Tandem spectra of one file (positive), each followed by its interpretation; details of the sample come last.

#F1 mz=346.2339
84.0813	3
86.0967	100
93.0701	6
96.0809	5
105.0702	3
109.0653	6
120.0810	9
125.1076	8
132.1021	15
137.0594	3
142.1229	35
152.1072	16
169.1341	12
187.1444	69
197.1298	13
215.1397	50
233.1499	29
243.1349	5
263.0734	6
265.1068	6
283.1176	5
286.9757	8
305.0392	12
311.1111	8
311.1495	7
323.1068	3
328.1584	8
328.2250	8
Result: Fragments with one fitting formula: 169.1341 C9H17N2O+, 152.1072 C9H14NO+, 142.1229 C8H16NO+, 132.1021 C6H14NO2+, 125.1076 C7H13N2+, 120.0810 C8H10N+, 109.0653 C7H9O+, 96.0809 C6H10N+, 93.0701 C7H9+, 86.0967 C5H12N+. tR 257 s.

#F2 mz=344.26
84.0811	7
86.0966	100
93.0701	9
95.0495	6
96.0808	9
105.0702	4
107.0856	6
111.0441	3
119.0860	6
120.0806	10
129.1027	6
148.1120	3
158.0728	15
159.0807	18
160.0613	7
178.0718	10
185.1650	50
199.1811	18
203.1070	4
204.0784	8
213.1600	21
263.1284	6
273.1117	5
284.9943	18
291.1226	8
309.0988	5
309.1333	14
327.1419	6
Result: Fragments with one fitting formula: 129.1027 C6H13N2O+, 120.0806 C8H10N+, 119.0860 C9H11+, 107.0856 C8H11+, 96.0808 C6H10N+, 95.0495 C6H7O+, 93.0701 C7H9+, 86.0966 C5H12N+, 84.0811 C5H10N+. tR 257 s.

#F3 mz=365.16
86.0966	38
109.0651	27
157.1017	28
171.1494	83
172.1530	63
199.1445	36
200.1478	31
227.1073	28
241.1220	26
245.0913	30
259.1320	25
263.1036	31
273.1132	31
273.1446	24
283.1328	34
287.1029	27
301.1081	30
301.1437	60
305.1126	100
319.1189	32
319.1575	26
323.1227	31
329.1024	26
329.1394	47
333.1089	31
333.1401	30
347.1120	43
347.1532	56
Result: Fragments with one fitting formula: 171.1494 C9H19N2O+, 157.1017 C12H13+, 109.0651 C7H9O+, 86.0966 C5H12N+. tR 259 s.

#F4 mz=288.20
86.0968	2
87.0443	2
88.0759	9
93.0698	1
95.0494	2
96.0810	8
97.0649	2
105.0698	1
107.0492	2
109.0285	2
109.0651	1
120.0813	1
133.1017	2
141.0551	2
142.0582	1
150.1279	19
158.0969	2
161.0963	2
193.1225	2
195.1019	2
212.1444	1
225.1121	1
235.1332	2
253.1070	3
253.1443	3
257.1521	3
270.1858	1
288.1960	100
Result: Fragments with one fitting formula: 97.0649 C6H9O+, 96.0810 C6H10N+, 88.0759 C4H10NO+, 87.0443 C4H7O2+, 86.0968 C5H12N+. tR 260 s.

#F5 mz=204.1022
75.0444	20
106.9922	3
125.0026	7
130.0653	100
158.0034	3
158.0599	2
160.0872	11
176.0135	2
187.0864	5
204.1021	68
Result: Fragments with one fitting formula: 160.0872 C9H10N3+, 130.0653 C9H8N+. tR 262 s.

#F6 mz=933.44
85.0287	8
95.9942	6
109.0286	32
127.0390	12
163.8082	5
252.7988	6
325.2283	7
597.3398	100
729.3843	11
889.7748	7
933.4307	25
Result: Fragments with one fitting formula: 127.0390 C6H7O3+, 109.0286 C6H5O2+, 85.0287 C4H5O2+. tR 263 s.

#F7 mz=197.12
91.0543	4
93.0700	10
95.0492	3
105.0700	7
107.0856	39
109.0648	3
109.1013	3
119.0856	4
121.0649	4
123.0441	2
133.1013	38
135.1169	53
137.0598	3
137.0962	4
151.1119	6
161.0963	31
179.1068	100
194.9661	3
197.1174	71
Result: No annotation. tR 269 s.

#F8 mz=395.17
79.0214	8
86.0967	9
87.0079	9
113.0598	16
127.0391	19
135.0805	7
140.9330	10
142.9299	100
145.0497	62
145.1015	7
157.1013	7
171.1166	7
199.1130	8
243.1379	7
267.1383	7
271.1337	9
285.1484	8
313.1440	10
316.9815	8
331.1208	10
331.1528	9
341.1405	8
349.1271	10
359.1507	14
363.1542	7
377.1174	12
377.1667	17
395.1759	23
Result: Fragments with one fitting formula: 171.1166 C13H15+, 157.1013 C12H13+, 145.1015 C11H13+, 135.0805 C9H11O+, 127.0391 C6H7O3+, 113.0598 C6H9O2+, 87.0079 C3H3O3+, 86.0967 C5H12N+. tR 274 s.

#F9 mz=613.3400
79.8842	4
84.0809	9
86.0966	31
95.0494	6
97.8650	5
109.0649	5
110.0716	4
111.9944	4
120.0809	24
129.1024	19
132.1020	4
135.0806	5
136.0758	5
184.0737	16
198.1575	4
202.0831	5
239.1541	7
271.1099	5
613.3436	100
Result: Fragments with one fitting formula: 136.0758 C8H10NO+, 135.0806 C9H11O+, 132.1020 C6H14NO2+, 129.1024 C6H13N2O+, 120.0809 C8H10N+, 110.0716 C5H8N3+, 109.0649 C7H9O+, 95.0494 C6H7O+, 86.0966 C5H12N+, 84.0809 C5H10N+. tR 276 s.

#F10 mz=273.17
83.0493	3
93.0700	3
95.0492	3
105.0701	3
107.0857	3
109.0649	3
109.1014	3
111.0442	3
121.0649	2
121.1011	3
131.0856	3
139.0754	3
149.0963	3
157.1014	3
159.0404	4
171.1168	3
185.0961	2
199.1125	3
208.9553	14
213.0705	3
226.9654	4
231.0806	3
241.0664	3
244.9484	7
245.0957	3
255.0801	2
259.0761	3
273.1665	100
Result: Fragments with one fitting formula: 121.1011 C9H13+, 111.0442 C6H7O2+, 109.1014 C8H13+, 109.0649 C7H9O+, 107.0857 C8H11+, 95.0492 C6H7O+, 93.0700 C7H9+, 83.0493 C5H7O+. tR 280 s.

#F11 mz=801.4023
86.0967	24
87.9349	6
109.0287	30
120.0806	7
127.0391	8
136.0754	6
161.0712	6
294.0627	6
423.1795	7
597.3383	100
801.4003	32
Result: Fragments with one fitting formula: 127.0391 C6H7O3+, 120.0806 C8H10N+, 109.0287 C6H5O2+, 86.0967 C5H12N+. tR 281 s.

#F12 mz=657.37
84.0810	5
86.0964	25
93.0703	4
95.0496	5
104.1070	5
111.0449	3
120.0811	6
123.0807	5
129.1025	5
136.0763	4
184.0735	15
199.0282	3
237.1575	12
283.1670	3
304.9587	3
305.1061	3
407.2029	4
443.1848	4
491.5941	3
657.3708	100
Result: Fragments with one fitting formula: 136.0763 C8H10NO+, 129.1025 C6H13N2O+, 123.0807 C8H11O+, 120.0811 C8H10N+, 111.0449 C6H7O2+, 104.1070 C5H14NO+, 95.0496 C6H7O+, 93.0703 C7H9+, 86.0964 C5H12N+, 84.0810 C5H10N+. tR 284 s.

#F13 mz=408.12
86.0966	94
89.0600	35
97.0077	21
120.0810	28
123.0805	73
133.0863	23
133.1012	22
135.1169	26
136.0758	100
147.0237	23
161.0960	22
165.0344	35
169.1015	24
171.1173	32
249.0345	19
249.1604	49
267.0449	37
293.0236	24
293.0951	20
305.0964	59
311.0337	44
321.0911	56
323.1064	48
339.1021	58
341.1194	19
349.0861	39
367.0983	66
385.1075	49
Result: Fragments with one fitting formula: 171.1173 C13H15+, 169.1015 C13H13+, 136.0758 C8H10NO+, 135.1169 C10H15+, 133.1012 C10H13+, 133.0863 C6H13O3+, 123.0805 C8H11O+, 120.0810 C8H10N+, 89.0600 C4H9O2+, 86.0966 C5H12N+. tR 290 s.

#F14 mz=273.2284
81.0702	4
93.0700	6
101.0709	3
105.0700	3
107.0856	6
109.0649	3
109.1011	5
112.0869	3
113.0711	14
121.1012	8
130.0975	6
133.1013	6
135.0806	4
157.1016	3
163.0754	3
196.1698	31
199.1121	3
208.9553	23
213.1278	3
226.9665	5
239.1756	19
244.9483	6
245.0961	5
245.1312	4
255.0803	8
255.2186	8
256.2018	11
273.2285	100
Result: Fragments with one fitting formula: 130.0975 C5H12N3O+, 121.1012 C9H13+, 113.0711 C5H9N2O+, 112.0869 C5H10N3+, 109.1011 C8H13+, 107.0856 C8H11+, 101.0709 C4H9N2O+, 93.0700 C7H9+. tR 295 s.

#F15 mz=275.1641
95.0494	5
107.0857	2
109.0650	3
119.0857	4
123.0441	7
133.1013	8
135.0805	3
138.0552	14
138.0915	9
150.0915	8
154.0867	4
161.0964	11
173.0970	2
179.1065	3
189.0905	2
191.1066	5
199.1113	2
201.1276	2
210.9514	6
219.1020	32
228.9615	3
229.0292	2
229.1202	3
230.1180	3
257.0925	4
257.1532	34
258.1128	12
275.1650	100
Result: Fragments with one fitting formula: 138.0915 C8H12NO+, 135.0805 C9H11O+, 133.1013 C10H13+, 123.0441 C7H7O2+, 119.0857 C9H11+, 109.0650 C7H9O+, 107.0857 C8H11+, 95.0494 C6H7O+. tR 301 s.

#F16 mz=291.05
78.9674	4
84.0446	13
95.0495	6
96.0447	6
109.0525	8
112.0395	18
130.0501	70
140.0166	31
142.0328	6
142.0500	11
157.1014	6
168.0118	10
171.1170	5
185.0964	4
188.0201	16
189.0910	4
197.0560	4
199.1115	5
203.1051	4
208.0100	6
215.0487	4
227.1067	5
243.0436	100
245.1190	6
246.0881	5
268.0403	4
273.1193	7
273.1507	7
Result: Fragments with one fitting formula: 142.0500 C6H8NO3+, 130.0501 C5H8NO3+, 112.0395 C5H6NO2+, 96.0447 C5H6NO+, 95.0495 C6H7O+, 84.0446 C4H6NO+. tR 303 s.

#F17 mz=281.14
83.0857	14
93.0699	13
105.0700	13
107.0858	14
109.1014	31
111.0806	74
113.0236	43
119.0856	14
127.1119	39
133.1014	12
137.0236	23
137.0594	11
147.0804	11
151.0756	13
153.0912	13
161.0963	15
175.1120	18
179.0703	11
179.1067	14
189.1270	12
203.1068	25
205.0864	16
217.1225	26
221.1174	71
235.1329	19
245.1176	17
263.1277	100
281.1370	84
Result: Fragments with one fitting formula: 133.1014 C10H13+, 127.1119 C8H15O+, 119.0856 C9H11+, 113.0236 C5H5O3+, 111.0806 C7H11O+, 109.1014 C8H13+, 107.0858 C8H11+, 105.0700 C8H9+, 93.0699 C7H9+, 83.0857 C6H11+. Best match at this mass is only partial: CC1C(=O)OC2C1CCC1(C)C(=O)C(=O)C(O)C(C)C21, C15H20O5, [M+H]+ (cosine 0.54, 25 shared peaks). tR 310 s.

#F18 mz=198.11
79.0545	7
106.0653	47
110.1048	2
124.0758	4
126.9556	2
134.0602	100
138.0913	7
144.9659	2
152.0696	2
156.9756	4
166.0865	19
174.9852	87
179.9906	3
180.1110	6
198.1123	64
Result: No annotation. tR 314 s.

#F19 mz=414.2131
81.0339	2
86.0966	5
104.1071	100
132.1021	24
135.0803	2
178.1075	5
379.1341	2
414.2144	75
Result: Fragments with one fitting formula: 132.1021 C6H14NO2+, 104.1071 C5H14NO+, 86.0966 C5H12N+. tR 316 s.

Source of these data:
Study organism: Pseudonitzschia
Mass spectrometer: Q-Exactive
Preparation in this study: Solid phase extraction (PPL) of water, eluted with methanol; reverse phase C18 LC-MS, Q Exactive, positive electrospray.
This injection: extract: unfiltered; material: coastal seawater dissolved organic matter; setting: coastal seawater site
Data set: Pseudonitzschia Metabolomes
